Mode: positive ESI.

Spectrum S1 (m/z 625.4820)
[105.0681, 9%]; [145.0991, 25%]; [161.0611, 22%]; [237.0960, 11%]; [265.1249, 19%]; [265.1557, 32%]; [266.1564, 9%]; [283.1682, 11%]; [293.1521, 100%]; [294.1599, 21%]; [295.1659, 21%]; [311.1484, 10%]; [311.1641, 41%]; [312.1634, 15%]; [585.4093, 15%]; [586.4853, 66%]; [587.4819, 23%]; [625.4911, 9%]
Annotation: Formula: undetermined. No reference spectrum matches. Retention 6.3 min.

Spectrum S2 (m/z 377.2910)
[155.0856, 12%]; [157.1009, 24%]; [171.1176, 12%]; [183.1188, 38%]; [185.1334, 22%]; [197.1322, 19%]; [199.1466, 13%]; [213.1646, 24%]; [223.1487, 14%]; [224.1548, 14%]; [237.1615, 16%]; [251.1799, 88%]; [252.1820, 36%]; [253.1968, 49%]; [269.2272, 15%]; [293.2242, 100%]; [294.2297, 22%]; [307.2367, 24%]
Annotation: Fragments with one fitting formula: 171.1176 C13H15+, 157.1009 C12H13+, 155.0856 C12H11+. Formula: undetermined. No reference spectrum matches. Retention 6.3 min.

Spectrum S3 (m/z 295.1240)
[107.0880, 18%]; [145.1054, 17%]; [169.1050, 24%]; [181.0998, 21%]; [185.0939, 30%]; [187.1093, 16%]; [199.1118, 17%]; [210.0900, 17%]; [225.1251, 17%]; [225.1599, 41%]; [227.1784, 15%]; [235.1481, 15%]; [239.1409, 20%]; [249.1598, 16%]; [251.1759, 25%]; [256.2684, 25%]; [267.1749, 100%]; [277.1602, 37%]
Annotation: Formula: undetermined. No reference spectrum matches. Retention 6.3 min.

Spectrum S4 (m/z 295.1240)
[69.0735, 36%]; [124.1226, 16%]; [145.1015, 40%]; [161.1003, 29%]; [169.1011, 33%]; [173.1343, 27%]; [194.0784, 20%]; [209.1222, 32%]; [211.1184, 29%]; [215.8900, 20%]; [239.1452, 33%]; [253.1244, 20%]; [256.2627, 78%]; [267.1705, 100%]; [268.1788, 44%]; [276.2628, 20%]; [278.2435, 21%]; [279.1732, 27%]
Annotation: Losses from the precursor: C3H2O3 to 209.1222. Fragments with one fitting formula: 169.1011 C13H13+. Formula: undetermined. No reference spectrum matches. Retention 6.3 min.

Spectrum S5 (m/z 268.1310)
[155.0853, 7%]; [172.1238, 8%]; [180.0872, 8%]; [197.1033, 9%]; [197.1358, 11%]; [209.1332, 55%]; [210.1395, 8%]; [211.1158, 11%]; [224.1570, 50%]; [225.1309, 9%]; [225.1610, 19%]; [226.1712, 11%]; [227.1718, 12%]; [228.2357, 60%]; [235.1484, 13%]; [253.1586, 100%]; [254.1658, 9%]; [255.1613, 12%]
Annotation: Fragments with one fitting formula: 155.0853 C12H11+. Formula: undetermined. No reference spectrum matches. Retention 6.3 min.

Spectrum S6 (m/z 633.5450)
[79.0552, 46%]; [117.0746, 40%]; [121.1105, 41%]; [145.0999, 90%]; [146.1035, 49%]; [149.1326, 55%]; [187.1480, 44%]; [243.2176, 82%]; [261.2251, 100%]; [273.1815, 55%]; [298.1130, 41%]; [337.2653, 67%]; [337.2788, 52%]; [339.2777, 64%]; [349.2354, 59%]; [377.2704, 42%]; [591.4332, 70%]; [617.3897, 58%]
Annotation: Best ion formula, uncertain: C40H73O5+. This scan alone may not settle the call. Retention 6.2 min.

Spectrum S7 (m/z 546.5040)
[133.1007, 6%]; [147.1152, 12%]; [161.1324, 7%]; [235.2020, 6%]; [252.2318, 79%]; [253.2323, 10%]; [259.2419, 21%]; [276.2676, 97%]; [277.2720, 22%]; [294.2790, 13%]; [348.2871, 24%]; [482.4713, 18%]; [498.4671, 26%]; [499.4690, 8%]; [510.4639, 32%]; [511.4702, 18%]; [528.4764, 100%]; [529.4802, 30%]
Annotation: Fragments with one fitting formula: 161.1324 C12H17+. Formula: undetermined. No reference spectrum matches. Retention 6.2 min.

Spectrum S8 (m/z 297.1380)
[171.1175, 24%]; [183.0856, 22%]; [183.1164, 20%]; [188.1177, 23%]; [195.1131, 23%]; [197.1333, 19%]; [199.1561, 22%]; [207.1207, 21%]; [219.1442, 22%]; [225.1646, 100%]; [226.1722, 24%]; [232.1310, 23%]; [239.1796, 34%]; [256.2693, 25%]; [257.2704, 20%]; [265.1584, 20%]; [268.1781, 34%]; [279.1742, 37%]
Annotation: Fragments with one fitting formula: 171.1175 C13H15+. Formula: undetermined. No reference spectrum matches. Retention 6.2 min.

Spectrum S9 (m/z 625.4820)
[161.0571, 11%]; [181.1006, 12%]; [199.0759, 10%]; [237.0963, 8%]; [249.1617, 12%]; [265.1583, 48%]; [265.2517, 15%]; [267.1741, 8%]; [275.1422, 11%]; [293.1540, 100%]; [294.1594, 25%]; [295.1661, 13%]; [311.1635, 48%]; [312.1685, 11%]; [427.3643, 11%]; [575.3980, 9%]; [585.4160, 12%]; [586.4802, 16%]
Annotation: Formula: undetermined. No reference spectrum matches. Retention 6.3 min.

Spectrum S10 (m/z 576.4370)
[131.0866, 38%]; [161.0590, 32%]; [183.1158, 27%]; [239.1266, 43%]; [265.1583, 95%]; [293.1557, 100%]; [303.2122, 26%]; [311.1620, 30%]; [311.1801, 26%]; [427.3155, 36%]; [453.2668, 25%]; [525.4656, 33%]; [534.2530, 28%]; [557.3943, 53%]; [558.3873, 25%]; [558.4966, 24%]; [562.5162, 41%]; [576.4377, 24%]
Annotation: Formula: undetermined. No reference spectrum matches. Retention 6.3 min.

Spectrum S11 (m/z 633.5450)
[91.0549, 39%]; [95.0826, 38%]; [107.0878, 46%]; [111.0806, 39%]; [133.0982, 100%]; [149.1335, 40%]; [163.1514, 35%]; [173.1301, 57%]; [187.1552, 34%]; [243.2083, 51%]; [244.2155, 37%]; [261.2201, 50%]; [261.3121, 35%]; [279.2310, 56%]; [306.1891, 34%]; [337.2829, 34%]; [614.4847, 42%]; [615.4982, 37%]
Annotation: Best ion formula, uncertain: C40H73O5+. Retention 6.3 min.

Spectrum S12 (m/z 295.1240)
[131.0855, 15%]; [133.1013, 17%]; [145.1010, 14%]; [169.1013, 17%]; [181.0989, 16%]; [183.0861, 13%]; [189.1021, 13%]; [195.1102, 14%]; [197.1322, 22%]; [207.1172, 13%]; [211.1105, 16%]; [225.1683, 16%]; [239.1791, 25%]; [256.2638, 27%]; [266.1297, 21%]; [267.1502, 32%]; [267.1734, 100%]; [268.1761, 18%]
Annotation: Fragments with one fitting formula: 169.1013 C13H13+, 131.0855 C10H11+. Formula: undetermined. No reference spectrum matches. Retention 6.2 min.

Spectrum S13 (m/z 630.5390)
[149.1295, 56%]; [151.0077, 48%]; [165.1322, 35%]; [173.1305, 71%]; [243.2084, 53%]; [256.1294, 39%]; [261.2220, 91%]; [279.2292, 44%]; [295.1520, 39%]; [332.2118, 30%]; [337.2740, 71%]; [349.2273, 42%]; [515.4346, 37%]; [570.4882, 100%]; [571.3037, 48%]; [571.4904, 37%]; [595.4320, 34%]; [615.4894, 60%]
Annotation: Formula: undetermined. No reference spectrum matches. Retention 6.3 min.

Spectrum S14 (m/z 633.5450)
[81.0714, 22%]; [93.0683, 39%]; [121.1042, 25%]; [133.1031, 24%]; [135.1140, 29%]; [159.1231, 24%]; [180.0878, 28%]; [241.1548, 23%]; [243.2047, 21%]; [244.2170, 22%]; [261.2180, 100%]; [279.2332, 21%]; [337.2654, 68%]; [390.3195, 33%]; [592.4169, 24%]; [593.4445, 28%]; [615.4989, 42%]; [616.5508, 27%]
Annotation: Best ion formula, uncertain: C40H73O5+. This scan alone may not settle the call. Retention 6.2 min.

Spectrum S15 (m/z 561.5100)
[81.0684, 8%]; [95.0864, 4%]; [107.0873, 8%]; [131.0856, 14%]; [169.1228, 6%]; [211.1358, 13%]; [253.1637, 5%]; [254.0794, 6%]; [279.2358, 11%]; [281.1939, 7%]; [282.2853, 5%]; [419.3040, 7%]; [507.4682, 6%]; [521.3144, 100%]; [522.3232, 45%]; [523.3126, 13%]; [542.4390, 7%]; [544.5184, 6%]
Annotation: Fragments with one fitting formula: 169.1228 C10H17O2+, 131.0856 C10H11+. Formula: undetermined. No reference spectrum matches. Retention 6.2 min.

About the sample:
MS platform: Xevo TQ MS
Study design: Pure cultures of the hyperparasitic fungus Lecanicillium psalliotae were grown on different solid substrates (oats, brown rice, white rice, coffee) to compare their metabolite profiles. Runs include blanks and a pooled QC.
Run type: blank
Study: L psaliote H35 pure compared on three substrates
